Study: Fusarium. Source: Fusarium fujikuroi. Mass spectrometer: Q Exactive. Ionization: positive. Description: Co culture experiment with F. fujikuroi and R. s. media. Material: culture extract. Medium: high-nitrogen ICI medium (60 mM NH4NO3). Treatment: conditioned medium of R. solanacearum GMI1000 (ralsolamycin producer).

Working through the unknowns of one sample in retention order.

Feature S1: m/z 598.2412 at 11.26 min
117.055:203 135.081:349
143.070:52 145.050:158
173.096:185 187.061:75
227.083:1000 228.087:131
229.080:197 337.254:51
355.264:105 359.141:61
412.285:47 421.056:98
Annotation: Low-mass fragments fit 135.081 C9H11O+, 117.055 C5H9O3+. Tentative formulas, best first: C28H41NO11P+ 0.12.

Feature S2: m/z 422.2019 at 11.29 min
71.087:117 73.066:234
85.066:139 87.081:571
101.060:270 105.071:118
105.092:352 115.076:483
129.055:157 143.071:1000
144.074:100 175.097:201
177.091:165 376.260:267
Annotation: Tentative composition C18H32NO10+. Confidence 0.61.

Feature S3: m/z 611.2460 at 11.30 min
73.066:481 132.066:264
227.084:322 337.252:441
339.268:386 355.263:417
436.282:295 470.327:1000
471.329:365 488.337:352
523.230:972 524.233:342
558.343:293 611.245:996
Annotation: Low-mass fragments fit 132.066 C5H10NO3+.

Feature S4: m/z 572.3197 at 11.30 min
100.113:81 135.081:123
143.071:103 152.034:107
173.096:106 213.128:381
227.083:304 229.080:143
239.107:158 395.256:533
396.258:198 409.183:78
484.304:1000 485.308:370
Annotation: Low-mass fragments fit 135.081 C9H11O+, 100.113 C6H14N+.

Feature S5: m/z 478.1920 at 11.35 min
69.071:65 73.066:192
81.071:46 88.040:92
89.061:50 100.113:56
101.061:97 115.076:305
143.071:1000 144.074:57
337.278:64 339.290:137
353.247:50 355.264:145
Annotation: Low-mass fragments fit 115.076 C6H11O2+, 101.061 C5H9O2+, 88.040 C3H6NO2+. Tentative formulas, best first: C20H32NO12+ 0.53.

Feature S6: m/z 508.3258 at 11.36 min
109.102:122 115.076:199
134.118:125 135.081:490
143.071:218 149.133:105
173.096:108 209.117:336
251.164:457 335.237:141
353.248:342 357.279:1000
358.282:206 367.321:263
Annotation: Tentative composition C28H46NO7+. Confidence 0.84.

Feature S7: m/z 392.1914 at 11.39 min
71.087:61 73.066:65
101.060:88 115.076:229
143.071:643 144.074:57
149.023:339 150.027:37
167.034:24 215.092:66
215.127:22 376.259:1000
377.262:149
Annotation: Likely formula C17H26O9 ([M+NH4]+, ion C17H30NO9+). Confidence 0.71.

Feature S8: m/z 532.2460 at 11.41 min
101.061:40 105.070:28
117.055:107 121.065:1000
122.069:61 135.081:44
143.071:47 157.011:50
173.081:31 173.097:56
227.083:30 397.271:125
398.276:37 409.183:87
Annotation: Low-mass fragments fit 121.065 C8H9O+, 117.055 C5H9O3+.

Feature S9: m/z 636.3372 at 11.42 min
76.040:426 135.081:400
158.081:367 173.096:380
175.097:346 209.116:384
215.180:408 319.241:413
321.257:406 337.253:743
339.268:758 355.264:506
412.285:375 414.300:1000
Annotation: Low-mass fragments fit 135.081 C9H11O+, 76.040 C2H6NO2+.

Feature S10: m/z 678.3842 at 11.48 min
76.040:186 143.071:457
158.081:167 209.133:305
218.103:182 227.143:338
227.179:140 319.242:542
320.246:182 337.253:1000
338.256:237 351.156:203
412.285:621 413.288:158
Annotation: Tentative composition C36H56NO11+. Confidence 0.82.

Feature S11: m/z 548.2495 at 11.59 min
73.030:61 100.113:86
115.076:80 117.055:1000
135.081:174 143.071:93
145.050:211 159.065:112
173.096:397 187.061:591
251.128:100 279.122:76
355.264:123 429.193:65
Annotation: Tentative composition C29H42NO5S2+. Confidence 0.58.

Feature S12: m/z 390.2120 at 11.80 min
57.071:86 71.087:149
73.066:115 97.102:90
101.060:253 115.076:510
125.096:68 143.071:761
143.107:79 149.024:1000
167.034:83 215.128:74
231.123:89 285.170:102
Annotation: Low-mass fragments fit 115.076 C6H11O2+, 101.060 C5H9O2+, 97.102 C7H13+.

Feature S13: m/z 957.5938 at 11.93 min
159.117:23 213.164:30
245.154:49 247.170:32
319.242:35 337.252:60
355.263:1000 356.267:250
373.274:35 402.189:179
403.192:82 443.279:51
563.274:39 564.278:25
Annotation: Tentative composition C54H85O14+. Another ion of the same compound would help confirm this. Confidence 0.62.

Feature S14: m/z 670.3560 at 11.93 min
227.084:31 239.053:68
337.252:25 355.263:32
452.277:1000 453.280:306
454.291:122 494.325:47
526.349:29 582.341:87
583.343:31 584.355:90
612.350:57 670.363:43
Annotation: Tentative formulas, best first: C35H53NNaO10+ 0.23.

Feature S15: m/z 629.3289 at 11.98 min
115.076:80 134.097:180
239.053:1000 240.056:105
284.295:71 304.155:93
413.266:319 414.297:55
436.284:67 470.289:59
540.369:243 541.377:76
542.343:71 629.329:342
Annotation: Low-mass fragments fit 134.097 C9H12N+, 115.076 C6H11O2+.
